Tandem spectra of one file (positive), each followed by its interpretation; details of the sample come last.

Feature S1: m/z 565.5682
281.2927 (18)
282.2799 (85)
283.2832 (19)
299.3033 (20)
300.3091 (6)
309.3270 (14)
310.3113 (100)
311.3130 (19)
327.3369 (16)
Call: Likely N-[2-(hexadecanoylamino)ethyl]octadecanamide, CCCCCCCCCCCCCCCCCC(=O)NCCNC(=O)CCCCCCCCCCCCCCC or a close isomer (C36H72N2O2, [M+H]+). Class: Fatty Acyls. Elutes at 9.3 min.
Possible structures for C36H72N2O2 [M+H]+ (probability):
  0.73 N-[2-(hexadecanoylamino)ethyl]octadecanamide, CCCCCCCCCCCCCCCCCC(=O)NCCNC(=O)CCCCCCCCCCCCCCC
  0.27 none of these
Annotated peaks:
  327.3369 C20H43N2O+
  310.3113 C20H40NO+
  309.3270 C20H41N2+
  299.3033 C18H39N2O+
  282.2799 C18H36NO+
  281.2927 C18H37N2+

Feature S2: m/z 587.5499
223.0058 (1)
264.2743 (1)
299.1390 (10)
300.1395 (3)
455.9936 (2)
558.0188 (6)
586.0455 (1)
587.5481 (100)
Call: Composition C36H72N2NaO2+; not identified further. This ion alone may not settle the call. Elutes at 9.4 min.

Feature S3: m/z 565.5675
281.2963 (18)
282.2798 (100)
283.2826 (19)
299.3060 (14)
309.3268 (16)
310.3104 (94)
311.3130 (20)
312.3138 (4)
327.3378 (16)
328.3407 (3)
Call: Likely N-[2-(hexadecanoylamino)ethyl]octadecanamide, CCCCCCCCCCCCCCCCCC(=O)NCCNC(=O)CCCCCCCCCCCCCCC or a close isomer (C36H72N2O2, [M+H]+). Class: Fatty Acyls. Elutes at 9.4 min.
Possible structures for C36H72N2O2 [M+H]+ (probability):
  0.73 N-[2-(hexadecanoylamino)ethyl]octadecanamide, CCCCCCCCCCCCCCCCCC(=O)NCCNC(=O)CCCCCCCCCCCCCCC
  0.27 none of these
Annotated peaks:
  327.3378 C20H43N2O+
  310.3104 C20H40NO+
  309.3268 C20H41N2+
  299.3060 C18H39N2O+
  282.2798 C18H36NO+
  281.2963 C18H37N2+

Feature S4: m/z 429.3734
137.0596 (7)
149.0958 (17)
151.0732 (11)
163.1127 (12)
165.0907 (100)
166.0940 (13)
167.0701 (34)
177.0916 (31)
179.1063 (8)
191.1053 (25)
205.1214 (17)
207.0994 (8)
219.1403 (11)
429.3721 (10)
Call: Ion formula probably C29H49O2+. Elutes at 9.8 min.
Possible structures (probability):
  0.30 Cc1c(C)c2c(c(C)c1O)C=CC(C)(CCCC(C)CCCC(C)CCCC(C)C)O2 as [M+H]+
  0.07 Tocopherylquinone, CC1=C(C)C(=O)C(CCC(C)(O)CCCC(C)CCCC(C)CCCC(C)C)=C(C)C1=O as [M+H-H2O]+
  0.63 none of these
Annotated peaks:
  429.3721 precursor
  205.1214 C13H17O2+
  191.1053 C12H15O2+
  179.1063 C11H15O2+
  177.0916 C11H13O2+
  165.0907 C10H13O2+
  163.1127 C11H15O+
  151.0732 C9H11O2+
  149.0958 C10H13O+
  137.0596 C8H9O2+

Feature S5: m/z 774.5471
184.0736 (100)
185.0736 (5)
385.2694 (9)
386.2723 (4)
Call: Ion formula probably C45H77NO7P+. Elutes at 9.9 min.

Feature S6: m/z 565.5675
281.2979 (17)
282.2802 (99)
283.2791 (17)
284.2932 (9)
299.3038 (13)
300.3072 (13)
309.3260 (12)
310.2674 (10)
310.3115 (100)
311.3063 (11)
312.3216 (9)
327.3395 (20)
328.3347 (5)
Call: Likely N-[2-(hexadecanoylamino)ethyl]octadecanamide, CCCCCCCCCCCCCCCCCC(=O)NCCNC(=O)CCCCCCCCCCCCCCC or a close isomer (C36H72N2O2, [M+H]+). Class: Fatty Acyls. Elutes at 9.9 min.
Possible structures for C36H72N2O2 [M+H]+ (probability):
  0.73 N-[2-(hexadecanoylamino)ethyl]octadecanamide, CCCCCCCCCCCCCCCCCC(=O)NCCNC(=O)CCCCCCCCCCCCCCC
  0.27 none of these
Annotated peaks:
  327.3395 C20H43N2O+
  311.3063 C19H39N2O+
  310.3115 C20H40NO+
  309.3260 C20H41N2+
  299.3038 C18H39N2O+
  284.2932 C18H38NO+
  282.2802 C18H36NO+
  281.2979 C18H37N2+

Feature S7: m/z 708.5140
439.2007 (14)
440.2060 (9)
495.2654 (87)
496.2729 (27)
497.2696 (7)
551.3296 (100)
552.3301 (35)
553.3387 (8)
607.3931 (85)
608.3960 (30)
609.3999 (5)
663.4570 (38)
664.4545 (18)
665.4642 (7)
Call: Neutral losses: C2H7N to 663.4570. Formula candidates: C37H75NO9P+ (score 0.17, explains 94%). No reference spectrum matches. Elutes at 10.7 min.

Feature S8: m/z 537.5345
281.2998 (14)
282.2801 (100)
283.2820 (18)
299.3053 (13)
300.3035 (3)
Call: [M+H]+ of C34H68N2O2; a weak lead is N-[2-(hexadecanoylamino)ethyl]hexadecanamide, CCCCCCCCCCCCCCCC(=O)NCCNC(=O)CCCCCCCCCCCCCCC or something close to it. Class: Fatty Acyls. Elutes at 11.2 min.
Possible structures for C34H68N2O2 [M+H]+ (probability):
  0.68 N-[2-(hexadecanoylamino)ethyl]hexadecanamide, CCCCCCCCCCCCCCCC(=O)NCCNC(=O)CCCCCCCCCCCCCCC
  0.32 none of these
Annotated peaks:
  299.3053 C18H39N2O+
  282.2801 C18H36NO+

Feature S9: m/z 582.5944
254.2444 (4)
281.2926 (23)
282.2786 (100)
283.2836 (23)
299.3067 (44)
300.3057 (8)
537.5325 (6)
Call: Likely N-[2-(hexadecanoylamino)ethyl]octadecanamide, CCCCCCCCCCCCCCCCCC(=O)NCCNC(=O)CCCCCCCCCCCCCCC or a close isomer (C36H72N2O2, [M+NH4]+). Elutes at 11.3 min.
Possible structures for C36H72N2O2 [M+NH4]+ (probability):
  0.71 N-[2-(hexadecanoylamino)ethyl]octadecanamide, CCCCCCCCCCCCCCCCCC(=O)NCCNC(=O)CCCCCCCCCCCCCCC
  0.29 none of these
Annotated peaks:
  537.5325 C34H69N2O2+
  299.3067 C18H39N2O+
  282.2786 C18H36NO+
  281.2926 C18H37N2+

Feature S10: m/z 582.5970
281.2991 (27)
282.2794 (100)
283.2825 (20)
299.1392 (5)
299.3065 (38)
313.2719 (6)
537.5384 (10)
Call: Likely N-[2-(hexadecanoylamino)ethyl]octadecanamide, CCCCCCCCCCCCCCCCCC(=O)NCCNC(=O)CCCCCCCCCCCCCCC or a close isomer (C36H72N2O2, [M+NH4]+). Elutes at 11.3 min.
Possible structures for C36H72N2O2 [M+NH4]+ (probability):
  0.71 N-[2-(hexadecanoylamino)ethyl]octadecanamide, CCCCCCCCCCCCCCCCCC(=O)NCCNC(=O)CCCCCCCCCCCCCCC
  0.29 none of these
Annotated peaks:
  537.5384 C34H69N2O2+
  299.3065 C18H39N2O+
  282.2794 C18H36NO+

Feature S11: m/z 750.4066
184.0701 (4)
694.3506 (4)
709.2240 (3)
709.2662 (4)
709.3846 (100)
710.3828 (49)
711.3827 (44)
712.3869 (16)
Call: Formula candidates: C39H60NO13+ (score 0.13, explains 84%). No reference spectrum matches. Elutes at 11.6 min.

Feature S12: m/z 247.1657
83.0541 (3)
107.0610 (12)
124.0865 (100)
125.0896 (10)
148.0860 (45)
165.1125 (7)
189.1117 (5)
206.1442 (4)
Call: Ion formula probably C12H19N6+. Elutes at 12.1 min.
Annotated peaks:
  189.1117 C10H13N4+
  165.1125 C8H13N4+
  148.0860 C8H10N3+
  124.0865 C6H10N3+
  107.0610 C6H7N2+

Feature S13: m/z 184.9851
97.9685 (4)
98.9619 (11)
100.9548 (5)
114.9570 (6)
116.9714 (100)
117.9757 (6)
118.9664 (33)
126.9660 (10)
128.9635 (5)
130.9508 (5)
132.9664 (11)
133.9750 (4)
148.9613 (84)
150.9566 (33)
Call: Reads as inorganic or metal-containing ion. Elutes at 12.2 min.

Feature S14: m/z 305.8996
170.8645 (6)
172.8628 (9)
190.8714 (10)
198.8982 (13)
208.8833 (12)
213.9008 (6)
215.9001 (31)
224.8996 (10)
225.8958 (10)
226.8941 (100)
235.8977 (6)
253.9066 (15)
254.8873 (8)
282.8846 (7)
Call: Reads as inorganic or metal-containing ion. Elutes at 12.4 min.

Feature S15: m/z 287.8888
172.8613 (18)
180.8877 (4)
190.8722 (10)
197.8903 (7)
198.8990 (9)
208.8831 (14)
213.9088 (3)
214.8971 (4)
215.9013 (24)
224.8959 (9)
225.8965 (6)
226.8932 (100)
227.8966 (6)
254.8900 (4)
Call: Reads as inorganic or metal-containing ion. Elutes at 12.4 min.

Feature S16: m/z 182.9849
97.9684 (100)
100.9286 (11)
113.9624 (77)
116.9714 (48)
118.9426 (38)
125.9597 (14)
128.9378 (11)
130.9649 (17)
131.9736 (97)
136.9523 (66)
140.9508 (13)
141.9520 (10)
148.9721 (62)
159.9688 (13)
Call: Reads as inorganic or metal-containing ion. Elutes at 12.4 min.

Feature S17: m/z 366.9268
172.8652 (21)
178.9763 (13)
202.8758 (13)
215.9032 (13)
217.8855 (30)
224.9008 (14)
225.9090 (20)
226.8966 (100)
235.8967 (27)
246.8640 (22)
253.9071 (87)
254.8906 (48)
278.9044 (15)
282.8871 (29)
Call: Reads as inorganic or metal-containing ion. Elutes at 12.4 min.

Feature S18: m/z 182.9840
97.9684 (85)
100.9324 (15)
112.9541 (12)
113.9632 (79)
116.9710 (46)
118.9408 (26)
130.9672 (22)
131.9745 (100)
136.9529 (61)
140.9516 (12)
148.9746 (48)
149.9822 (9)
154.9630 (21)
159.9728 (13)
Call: Reads as inorganic or metal-containing ion. Elutes at 12.4 min.

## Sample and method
Organism: Homo sapiens
MS platform: maXis
Material: plasma
Title: S aureus infection biomarkers
